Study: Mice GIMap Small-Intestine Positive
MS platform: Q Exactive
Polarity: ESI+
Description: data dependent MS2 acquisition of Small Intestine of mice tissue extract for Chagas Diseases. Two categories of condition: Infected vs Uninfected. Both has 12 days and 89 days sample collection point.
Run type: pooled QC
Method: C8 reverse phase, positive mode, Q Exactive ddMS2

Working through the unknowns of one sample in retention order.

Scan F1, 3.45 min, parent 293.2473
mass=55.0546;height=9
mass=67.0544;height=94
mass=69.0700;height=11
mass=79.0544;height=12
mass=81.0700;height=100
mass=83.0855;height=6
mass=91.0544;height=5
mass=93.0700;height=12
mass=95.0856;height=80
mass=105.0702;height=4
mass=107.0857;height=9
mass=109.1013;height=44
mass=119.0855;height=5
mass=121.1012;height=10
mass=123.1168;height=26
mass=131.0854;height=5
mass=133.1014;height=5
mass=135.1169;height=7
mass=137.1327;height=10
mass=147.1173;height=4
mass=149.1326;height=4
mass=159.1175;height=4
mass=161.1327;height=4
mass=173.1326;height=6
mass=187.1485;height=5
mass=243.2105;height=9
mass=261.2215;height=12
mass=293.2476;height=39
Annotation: Tentatively the lipid FA 18:3 methyl ester (C19H32O2, [M+H]+). Confidence 0.84.
Fragment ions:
- 55.0546 = C4H7+
- 67.0544 = C5H7+
- 69.0700 = C5H9+
- 79.0544 = C6H7+
- 81.0700 = C6H9+
- 83.0855 = C6H11+
- 91.0544 = C7H7+
- 93.0700 = C7H9+
- 95.0856 = C7H11+
- 105.0702 = C8H9+
- 107.0857 = C8H11+
- 109.1013 = C8H13+
- 119.0855 = C9H11+
- 121.1012 = C9H13+
- 123.1168 = C9H15+
- 131.0854 = C10H11+
- 133.1014 = C10H13+
- 135.1169 = C10H15+
- 137.1327 = C10H17+
- 147.1173 = C11H15+
- 159.1175 = C12H15+
- 161.1327 = C12H17+
- 243.2105 = C18H27+ (CH6O2 lost)
- 261.2215 = C18H29O+ (CH4O lost)
- 293.2476 = C19H33O2+ (precursor)

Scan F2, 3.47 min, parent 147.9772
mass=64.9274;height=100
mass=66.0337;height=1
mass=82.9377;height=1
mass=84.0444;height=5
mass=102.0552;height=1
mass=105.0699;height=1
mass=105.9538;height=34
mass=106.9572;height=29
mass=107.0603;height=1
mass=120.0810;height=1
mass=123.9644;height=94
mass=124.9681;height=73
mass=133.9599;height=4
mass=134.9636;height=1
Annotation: Reads as inorganic or metal-containing ion. Confidence 0.80.

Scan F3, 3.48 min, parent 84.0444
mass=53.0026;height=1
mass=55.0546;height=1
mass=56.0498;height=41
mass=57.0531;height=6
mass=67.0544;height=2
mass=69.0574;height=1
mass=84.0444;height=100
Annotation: Best ion formula, uncertain: C4H6NO+. May be an in-source fragment. Confidence 0.88.
Fragment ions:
- 56.0498 = C3H6N+ (CO lost)
- 84.0444 = C4H6NO+ (precursor)

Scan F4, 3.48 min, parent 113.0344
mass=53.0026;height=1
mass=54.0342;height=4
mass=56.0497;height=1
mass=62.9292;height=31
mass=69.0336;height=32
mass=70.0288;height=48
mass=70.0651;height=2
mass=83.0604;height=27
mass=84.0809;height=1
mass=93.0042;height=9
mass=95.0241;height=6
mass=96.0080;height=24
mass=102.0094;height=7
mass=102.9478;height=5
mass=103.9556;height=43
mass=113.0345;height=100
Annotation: Ion C4H5N2O2+, likely [M+H]+ of C4H4N2O2; structure open.

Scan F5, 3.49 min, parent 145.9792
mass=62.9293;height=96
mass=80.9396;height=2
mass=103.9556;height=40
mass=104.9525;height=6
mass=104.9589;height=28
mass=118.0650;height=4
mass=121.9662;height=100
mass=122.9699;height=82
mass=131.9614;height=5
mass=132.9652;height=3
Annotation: Reads as inorganic or metal-containing ion. Confidence 0.80.

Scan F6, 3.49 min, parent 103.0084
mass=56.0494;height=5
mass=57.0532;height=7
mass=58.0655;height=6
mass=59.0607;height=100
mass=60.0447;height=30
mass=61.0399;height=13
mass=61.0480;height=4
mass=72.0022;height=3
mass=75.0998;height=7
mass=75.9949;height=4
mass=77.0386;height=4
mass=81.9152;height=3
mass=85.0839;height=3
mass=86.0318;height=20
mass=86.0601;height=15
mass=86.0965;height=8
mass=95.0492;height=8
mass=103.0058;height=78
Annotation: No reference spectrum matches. No formula scored well.

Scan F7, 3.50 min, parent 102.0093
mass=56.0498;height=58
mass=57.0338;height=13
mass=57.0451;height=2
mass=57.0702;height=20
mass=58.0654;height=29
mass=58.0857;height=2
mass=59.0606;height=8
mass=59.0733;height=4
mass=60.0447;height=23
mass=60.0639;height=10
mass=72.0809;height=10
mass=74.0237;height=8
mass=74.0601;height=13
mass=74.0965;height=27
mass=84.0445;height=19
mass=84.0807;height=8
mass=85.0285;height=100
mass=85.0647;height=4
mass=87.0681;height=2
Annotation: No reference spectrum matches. No formula scored well.

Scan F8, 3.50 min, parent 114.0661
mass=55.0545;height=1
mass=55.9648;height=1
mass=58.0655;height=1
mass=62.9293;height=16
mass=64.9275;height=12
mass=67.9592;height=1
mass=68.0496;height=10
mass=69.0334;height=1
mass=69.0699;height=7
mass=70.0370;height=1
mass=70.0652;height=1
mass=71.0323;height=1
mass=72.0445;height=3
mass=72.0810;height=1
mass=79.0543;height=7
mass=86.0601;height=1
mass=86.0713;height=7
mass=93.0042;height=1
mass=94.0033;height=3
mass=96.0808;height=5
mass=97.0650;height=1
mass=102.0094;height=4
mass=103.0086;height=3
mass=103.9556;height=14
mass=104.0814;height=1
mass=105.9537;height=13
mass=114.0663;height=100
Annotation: Ion C4H8N3O+, likely [M+H]+ of C4H7N3O; structure open.
